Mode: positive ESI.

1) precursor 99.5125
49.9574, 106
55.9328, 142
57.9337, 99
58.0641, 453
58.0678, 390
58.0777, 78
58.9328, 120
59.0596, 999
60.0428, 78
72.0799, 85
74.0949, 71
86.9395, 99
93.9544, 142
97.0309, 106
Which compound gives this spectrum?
Not annotated. RT = 655 s

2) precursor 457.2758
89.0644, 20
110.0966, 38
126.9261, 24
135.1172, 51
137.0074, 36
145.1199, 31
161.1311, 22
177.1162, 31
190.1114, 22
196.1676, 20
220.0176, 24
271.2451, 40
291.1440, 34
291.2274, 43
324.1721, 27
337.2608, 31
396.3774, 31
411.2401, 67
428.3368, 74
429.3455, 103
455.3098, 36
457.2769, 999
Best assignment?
By mass alone: 135.1172 C10H15+, 110.0966 C7H12N+. RT = 691 s

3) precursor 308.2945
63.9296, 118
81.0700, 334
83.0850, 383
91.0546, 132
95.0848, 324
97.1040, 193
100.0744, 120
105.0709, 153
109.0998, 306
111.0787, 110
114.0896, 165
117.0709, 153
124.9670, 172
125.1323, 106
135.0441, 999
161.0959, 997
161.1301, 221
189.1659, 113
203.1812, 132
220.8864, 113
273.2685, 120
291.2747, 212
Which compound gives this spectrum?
Composition C20H38NO+; not identified further. RT = 646 s

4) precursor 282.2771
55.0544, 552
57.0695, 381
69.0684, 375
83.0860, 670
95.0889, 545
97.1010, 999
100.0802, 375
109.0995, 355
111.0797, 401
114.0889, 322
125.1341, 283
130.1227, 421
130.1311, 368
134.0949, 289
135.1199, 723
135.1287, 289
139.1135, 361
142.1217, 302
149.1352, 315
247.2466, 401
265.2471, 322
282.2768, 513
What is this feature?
A weak lead: FA 18:1 amide, C18H35NO, [M+H]+. Some main peaks are unassigned, so the spectrum may be mixed. RT = 665 s

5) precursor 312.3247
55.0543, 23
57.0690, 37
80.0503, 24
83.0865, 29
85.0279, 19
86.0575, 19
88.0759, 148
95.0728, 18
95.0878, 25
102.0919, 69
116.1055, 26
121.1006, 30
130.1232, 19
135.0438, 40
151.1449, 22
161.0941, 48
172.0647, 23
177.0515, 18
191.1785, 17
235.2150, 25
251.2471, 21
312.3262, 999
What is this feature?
Ion C20H42NO+, likely [M+H]+ of C20H41NO; structure open. RT = 685 s

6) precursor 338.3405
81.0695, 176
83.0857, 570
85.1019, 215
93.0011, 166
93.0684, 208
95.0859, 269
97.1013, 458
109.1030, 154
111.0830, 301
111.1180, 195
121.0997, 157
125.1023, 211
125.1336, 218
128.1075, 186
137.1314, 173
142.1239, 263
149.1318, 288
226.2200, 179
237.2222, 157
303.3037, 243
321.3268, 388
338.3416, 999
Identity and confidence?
Composition C22H44NO+; not identified further. May be an in-source fragment. RT = 739 s

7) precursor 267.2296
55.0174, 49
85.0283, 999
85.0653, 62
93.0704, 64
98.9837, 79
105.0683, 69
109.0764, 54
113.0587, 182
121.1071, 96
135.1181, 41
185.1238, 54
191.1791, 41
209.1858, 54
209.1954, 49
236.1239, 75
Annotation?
Tentative composition C17H31O2+. This scan alone may not settle the call. RT = 725 s.
Structure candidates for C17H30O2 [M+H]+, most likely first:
  Hydroprene, CCOC(=O)C=C(C)C=CCC(C)CCCC(C)C (38%)
  none of these (62%)
Fragment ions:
  55.0174: C3H3O+
  85.0283: C4H5O2+
  85.0653: C5H9O+
  93.0704: C7H9+
  191.1791: C14H23+ loss of C3H8O2

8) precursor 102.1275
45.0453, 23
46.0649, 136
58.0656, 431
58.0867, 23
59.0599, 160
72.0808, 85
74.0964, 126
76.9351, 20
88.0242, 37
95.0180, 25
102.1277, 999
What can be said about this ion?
[M+H]+ of C6H15N, probably Triethylamine, CCN(CC)CC. RT = 655 s.
Structure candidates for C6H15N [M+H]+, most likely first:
  Triethylamine, CCN(CC)CC (82%)
  none of these (18%)
Fragment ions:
  46.0649: C2H8N+ loss of C4H8
  58.0656: C3H8N+ loss of C3H8
  72.0808: C4H10N+ loss of C2H6
  74.0964: C4H12N+ loss of C2H4
  102.1277: precursor

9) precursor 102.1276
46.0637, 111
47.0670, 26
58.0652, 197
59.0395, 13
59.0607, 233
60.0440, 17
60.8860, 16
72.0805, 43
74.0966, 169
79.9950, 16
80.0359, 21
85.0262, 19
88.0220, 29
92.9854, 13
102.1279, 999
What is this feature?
Tentative composition C6H16N+. The call may need more than this one scan. RT = 681 s.
Structure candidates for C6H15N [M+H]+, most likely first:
  Triethylamine, CCN(CC)CC (28%)
  hexylamine, CCCCCCN (20%)
  none of these (52%)
Fragment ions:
  58.0652: C3H8N+ loss of C3H8
  72.0805: C4H10N+ loss of C2H6
  74.0966: C4H12N+ loss of C2H4
  102.1279: precursor

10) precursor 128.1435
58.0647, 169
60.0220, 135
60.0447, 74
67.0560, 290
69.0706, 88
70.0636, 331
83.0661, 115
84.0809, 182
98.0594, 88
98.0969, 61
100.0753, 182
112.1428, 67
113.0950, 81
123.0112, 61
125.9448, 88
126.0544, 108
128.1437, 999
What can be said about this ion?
Ion C8H18N+, likely [M+H]+ of C8H17N; structure open. RT = 701 s

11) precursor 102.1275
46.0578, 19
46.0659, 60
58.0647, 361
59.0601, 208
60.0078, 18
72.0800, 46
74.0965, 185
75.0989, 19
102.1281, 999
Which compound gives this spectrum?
[M+H]+ of C6H15N, probably Triethylamine, CCN(CC)CC. Class: Organonitrogen compounds. RT = 706 s.
Structure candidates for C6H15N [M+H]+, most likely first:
  Triethylamine, CCN(CC)CC (82%)
  none of these (18%)
Fragment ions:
  46.0659: C2H8N+ loss of C4H8
  58.0647: C3H8N+ loss of C3H8
  72.0800: C4H10N+ loss of C2H6
  74.0965: C4H12N+ loss of C2H4
  102.1281: precursor

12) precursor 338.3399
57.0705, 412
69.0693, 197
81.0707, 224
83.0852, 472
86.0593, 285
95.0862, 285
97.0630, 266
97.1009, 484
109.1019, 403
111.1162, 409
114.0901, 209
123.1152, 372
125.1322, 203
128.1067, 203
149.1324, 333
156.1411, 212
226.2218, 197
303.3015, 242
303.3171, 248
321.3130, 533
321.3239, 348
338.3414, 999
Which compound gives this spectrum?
Tentative composition C22H44NO+. May be an in-source fragment. RT = 713 s

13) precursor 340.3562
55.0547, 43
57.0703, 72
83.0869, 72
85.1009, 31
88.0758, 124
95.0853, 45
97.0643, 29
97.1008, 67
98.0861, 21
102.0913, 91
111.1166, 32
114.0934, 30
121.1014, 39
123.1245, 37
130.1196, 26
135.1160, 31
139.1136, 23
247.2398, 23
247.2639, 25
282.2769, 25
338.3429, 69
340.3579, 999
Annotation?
Tentatively Docosanamide, CCCCCCCCCCCCCCCCCCCCCC(N)=O or a related isomer (C22H45NO, [M+H]+). RT = 710 s.
Structure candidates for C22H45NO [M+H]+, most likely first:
  Docosanamide, CCCCCCCCCCCCCCCCCCCCCC(N)=O (65%)
  none of these (35%)
Fragment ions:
  55.0547: C4H7+
  57.0703: C4H9+
  85.1009: C6H13+
  88.0758: C4H10NO+
  95.0853: C7H11+
  97.0643: C6H9O+
  97.1008: C7H13+
  102.0913: C5H12NO+
  111.1166: C8H15+
  121.1014: C9H13+
  135.1160: C10H15+
  340.3579: precursor

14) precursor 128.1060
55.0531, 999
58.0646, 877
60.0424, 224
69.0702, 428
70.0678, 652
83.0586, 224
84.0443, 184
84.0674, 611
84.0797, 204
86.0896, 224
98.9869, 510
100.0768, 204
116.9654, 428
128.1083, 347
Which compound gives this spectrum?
Composition C7H14NO+; not identified further. This scan alone may not settle the call. RT = 722 s

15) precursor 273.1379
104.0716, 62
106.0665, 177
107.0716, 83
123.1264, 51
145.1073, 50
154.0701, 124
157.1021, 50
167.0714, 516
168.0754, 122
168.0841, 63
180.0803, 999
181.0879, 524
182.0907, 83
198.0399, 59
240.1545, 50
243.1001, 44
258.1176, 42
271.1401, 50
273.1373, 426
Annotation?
Ion C19H17N2+, likely [M+H]+ of C19H16N2; structure open. This scan alone may not settle the call. RT = 732 s.
Fragment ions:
  157.1021: C12H13+
  180.0803: C13H10N+ loss of C6H7N
  181.0879: C13H11N+•
  273.1373: precursor

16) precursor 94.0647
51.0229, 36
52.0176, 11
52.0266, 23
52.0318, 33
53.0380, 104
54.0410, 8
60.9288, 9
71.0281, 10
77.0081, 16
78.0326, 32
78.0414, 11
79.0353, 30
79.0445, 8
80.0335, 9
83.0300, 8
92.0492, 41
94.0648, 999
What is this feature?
Composition C6H8N+; not identified further. This scan alone may not settle the call. RT = 650 s

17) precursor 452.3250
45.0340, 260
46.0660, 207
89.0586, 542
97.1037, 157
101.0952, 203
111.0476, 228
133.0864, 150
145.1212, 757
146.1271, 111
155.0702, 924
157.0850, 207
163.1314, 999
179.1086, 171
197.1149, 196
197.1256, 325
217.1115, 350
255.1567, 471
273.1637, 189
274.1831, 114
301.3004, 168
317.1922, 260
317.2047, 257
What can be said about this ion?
By mass alone: 133.0864 C6H13O3+, 46.0660 C2H8N+, 45.0340 C2H5O+. RT = 703 s

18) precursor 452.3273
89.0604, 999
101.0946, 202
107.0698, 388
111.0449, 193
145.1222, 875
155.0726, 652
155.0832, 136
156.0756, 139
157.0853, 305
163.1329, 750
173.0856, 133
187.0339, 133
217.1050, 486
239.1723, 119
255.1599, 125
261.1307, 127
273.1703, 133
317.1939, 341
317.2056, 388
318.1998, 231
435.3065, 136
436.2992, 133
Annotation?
By mass alone: 163.1329 C8H19O3+, 111.0449 C6H7O2+, 107.0698 C4H11O3+, 89.0604 C4H9O2+. RT = 724 s

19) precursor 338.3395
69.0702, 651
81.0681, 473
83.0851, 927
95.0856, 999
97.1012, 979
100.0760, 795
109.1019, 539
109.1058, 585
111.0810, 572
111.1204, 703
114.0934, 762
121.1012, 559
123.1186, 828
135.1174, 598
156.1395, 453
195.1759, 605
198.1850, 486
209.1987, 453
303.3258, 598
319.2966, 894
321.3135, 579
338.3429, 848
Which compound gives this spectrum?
Tentative composition C22H44NO+. RT = 676 s

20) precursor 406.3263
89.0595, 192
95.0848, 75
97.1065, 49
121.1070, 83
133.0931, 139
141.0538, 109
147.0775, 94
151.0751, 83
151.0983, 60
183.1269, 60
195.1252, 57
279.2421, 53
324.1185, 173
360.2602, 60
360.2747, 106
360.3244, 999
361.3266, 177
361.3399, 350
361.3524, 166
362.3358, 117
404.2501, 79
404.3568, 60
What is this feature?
Losses from the precursor: CO2 to 362.3358. By mass alone: 95.0848 C7H11+, 89.0595 C4H9O2+. RT = 706 s

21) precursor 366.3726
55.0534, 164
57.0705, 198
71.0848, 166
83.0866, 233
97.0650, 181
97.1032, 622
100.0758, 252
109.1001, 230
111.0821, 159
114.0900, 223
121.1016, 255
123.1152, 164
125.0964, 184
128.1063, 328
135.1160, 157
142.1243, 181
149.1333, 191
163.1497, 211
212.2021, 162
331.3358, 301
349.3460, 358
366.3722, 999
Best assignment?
Composition C24H48NO+; not identified further. RT = 713 s

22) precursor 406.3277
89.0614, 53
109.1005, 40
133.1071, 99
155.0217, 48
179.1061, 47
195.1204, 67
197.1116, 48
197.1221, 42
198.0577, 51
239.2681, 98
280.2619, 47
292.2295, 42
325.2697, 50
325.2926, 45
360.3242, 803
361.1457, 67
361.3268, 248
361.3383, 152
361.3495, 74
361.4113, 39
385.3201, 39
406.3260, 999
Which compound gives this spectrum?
Losses from the precursor: CH2O2 to 360.3242. By mass alone: 109.1005 C8H13+. RT = 683 s

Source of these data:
Source: Dictyotales
Acquired on: UHPLC-ESI-MS qTof
Preparation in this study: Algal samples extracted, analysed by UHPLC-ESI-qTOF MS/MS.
Title: Dictyotales metabolomes and phylogeny project
MassIVE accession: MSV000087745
